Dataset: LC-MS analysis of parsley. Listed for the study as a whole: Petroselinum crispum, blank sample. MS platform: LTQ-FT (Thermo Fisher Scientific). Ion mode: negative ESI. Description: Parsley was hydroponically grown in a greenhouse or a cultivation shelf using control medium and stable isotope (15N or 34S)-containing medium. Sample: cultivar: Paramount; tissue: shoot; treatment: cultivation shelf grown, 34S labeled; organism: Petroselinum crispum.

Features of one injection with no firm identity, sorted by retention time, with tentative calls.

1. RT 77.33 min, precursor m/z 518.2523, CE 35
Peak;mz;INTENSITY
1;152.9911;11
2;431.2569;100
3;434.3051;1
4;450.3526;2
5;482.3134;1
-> Formula candidates: C24H41NO9P- (79% of fragment height). If right, neutral C24H42NO9P, [M-H]-. The spectrum may be mixed.

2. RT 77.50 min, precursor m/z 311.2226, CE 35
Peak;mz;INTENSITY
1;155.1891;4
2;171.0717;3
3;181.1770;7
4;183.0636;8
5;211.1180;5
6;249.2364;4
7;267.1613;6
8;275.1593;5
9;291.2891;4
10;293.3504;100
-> Tentative composition C18H31O4-. Some main peaks are unassigned, so the spectrum may be mixed.

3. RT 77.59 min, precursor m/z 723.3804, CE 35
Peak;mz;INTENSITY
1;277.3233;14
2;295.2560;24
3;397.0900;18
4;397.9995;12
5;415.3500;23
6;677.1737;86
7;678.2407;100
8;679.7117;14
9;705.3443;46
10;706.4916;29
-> Tentative composition C34H59O16-. This scan alone may not settle the call. Some main peaks are unassigned, so the spectrum may be mixed.

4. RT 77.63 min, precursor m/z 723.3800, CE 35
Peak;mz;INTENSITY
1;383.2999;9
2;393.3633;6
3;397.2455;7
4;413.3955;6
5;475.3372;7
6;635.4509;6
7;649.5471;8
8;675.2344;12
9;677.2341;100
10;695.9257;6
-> Tentative composition C34H59O16-. This scan alone may not settle the call. Some main peaks are unassigned, so the spectrum may be mixed.

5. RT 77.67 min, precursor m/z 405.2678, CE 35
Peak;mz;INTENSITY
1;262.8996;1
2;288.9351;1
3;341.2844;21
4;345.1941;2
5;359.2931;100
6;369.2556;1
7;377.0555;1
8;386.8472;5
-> Formula candidates: C22H37N4OS- (65% of fragment height).

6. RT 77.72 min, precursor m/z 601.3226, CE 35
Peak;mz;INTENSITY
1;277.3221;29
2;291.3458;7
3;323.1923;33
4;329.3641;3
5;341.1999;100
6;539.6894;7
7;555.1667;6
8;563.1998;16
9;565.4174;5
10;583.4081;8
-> Formula candidates: C24H50N4O11P- (39% of fragment height).

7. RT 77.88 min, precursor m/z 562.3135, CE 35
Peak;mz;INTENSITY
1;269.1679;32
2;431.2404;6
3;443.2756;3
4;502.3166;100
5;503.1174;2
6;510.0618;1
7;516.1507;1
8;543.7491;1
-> Formula candidates: C27H49NO9P- (75% of fragment height). If right, neutral C27H50NO9P, [M-H]-. The spectrum may be mixed.

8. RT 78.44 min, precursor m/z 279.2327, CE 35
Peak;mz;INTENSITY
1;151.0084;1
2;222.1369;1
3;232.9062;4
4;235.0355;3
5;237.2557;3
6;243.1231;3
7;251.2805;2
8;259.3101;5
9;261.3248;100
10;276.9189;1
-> Tentative composition C18H31O2-. Some main peaks are unassigned, so the spectrum may be mixed.

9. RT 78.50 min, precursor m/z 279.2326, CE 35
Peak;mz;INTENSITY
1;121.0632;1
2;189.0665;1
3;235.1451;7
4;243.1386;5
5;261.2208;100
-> Likely formula C18H32O2 ([M-H]-, ion C18H31O2-).

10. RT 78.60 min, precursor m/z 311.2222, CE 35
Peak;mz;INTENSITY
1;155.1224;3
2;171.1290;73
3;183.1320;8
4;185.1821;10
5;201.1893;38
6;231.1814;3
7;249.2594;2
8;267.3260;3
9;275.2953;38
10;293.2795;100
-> Tentative composition C18H31O4-. Some main peaks are unassigned, so the spectrum may be mixed.

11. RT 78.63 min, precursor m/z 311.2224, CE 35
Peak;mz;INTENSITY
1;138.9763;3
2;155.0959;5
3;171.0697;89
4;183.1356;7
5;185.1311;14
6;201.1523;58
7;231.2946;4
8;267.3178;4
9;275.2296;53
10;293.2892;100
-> Tentative composition C18H31O4-. Some main peaks are unassigned, so the spectrum may be mixed.

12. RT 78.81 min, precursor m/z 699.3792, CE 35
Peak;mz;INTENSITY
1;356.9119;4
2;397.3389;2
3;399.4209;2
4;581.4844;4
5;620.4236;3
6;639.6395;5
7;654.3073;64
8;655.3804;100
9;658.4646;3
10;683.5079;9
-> Formula candidates: C26H60N4O15P- (57% of fragment height).

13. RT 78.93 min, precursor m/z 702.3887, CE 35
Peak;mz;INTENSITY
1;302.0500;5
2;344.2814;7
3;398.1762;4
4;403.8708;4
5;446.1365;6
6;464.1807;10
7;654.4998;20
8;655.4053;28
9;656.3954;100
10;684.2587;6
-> Unknown.

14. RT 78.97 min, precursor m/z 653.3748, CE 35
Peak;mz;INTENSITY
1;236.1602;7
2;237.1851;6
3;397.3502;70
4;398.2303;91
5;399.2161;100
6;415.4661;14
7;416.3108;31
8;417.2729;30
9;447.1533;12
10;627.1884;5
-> Formula candidates: C26H62N4O8PS2- (80% of fragment height).

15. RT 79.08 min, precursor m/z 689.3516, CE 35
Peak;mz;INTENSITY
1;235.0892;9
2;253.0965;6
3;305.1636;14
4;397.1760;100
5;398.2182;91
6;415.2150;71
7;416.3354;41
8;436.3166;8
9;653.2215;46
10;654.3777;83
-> Formula candidates: C42H49ClF3N2O- (73% of fragment height).

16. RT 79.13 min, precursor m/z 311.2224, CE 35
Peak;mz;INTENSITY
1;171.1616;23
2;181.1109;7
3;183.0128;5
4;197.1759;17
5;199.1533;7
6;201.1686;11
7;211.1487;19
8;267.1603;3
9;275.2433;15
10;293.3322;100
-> Tentative composition C18H31O4-. Some main peaks are unassigned, so the spectrum may be mixed.

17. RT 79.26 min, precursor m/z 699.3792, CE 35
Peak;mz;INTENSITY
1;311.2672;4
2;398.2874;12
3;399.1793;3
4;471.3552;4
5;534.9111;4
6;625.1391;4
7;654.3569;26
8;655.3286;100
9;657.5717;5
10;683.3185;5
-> Neutral losses: CH3NO to 654.3569. Formula candidates: C43H50F3N2O3- (50% of fragment height). If right, neutral C43H51F3N2O3, [M-H]-.

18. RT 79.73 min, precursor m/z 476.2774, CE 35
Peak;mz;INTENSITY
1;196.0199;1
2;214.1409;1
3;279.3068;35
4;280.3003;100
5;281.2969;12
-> Formula candidates: C26H42N3OS2- (89% of fragment height).

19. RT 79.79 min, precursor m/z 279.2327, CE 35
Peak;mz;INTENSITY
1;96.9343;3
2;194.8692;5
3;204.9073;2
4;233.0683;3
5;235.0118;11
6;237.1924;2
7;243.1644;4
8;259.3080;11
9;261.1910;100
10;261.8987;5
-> Tentative composition C18H31O2-. This scan alone may not settle the call. Some main peaks are unassigned, so the spectrum may be mixed.

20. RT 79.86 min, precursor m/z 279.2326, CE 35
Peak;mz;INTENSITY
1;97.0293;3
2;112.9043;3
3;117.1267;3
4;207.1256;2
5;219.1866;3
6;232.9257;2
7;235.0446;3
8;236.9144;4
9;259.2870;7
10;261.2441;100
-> Tentative composition C18H31O2-. This scan alone may not settle the call. Some main peaks are unassigned, so the spectrum may be mixed.

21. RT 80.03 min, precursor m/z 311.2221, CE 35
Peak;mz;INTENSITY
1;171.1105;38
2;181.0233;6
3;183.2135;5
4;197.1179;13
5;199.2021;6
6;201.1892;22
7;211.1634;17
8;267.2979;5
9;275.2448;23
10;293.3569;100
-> Tentative composition C18H31O4-. Some main peaks are unassigned, so the spectrum may be mixed.

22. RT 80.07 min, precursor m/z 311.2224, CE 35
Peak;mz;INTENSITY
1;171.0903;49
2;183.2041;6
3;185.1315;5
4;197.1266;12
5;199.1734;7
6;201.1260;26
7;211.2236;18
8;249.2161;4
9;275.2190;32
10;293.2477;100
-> Tentative composition C18H31O4-. Some main peaks are unassigned, so the spectrum may be mixed.

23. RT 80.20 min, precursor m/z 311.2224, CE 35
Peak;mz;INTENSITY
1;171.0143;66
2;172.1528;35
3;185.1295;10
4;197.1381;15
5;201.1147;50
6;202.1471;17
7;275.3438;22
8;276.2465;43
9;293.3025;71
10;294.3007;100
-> Tentative composition C18H31O4-. Some main peaks are unassigned, so the spectrum may be mixed.

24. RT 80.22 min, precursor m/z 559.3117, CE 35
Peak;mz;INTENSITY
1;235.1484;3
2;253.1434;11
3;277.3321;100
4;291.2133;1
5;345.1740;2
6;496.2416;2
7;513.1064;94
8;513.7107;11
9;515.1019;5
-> Tentative composition C28H47O11-. Some main peaks are unassigned, so the spectrum may be mixed.

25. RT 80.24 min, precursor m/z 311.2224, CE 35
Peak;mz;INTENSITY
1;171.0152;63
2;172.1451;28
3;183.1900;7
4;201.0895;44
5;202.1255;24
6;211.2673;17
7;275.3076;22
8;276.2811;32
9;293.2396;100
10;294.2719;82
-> Tentative composition C18H31O4-. Some main peaks are unassigned, so the spectrum may be mixed.

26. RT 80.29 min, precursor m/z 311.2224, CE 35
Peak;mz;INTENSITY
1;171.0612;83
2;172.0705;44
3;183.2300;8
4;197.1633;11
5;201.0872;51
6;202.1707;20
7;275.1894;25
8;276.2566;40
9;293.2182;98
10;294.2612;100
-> Tentative composition C18H31O4-. Some main peaks are unassigned, so the spectrum may be mixed.

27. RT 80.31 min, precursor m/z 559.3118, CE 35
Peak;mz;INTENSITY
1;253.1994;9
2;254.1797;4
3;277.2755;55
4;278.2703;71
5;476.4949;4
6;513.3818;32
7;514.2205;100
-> Tentative composition C28H47O11-. Some main peaks are unassigned, so the spectrum may be mixed.

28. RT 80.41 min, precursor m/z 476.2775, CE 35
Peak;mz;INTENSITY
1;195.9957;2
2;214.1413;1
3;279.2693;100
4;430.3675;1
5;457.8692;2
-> Formula candidates: C23H43NO7P- (76% of fragment height). If right, neutral C23H44NO7P, [M-H]-.

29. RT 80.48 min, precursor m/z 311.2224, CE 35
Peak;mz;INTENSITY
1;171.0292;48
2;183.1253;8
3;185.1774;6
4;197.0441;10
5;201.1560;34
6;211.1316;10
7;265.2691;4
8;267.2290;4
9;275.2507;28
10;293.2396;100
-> Tentative composition C18H31O4-. This scan alone may not settle the call. Some main peaks are unassigned, so the spectrum may be mixed.

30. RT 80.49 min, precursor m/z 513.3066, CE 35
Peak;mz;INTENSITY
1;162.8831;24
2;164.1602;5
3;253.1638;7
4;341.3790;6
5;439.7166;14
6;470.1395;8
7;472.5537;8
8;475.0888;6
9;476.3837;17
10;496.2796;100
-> Neutral losses: NH3 to 496.2796. Formula candidates: C28H41N4O5- (32% of fragment height).

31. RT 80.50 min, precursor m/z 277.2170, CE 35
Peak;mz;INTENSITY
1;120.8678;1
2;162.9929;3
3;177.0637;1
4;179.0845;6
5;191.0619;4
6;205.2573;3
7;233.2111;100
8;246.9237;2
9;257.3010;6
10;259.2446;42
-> Tentative composition C18H29O2-. Some main peaks are unassigned, so the spectrum may be mixed.

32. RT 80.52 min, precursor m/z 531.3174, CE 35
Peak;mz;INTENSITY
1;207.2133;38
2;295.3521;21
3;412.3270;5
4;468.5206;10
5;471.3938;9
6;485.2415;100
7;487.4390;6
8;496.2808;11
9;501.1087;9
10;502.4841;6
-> Neutral losses: H2O + NH3 to 496.2808, C12H20O10 to 207.2133.

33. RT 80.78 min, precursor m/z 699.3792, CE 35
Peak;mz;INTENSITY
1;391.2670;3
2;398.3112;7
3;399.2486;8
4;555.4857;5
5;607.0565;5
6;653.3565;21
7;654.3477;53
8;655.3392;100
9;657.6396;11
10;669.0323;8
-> Unknown.

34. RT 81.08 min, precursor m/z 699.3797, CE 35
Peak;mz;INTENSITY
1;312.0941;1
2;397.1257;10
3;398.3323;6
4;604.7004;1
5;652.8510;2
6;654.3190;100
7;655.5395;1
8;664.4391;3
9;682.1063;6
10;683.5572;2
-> Formula candidates: C43H50F3N2O3- (60% of fragment height). If C43H50F3N2O3-: assigned ions: 654.3190 C41H43F3NO3-, 397.1257 C26H18FO3-.
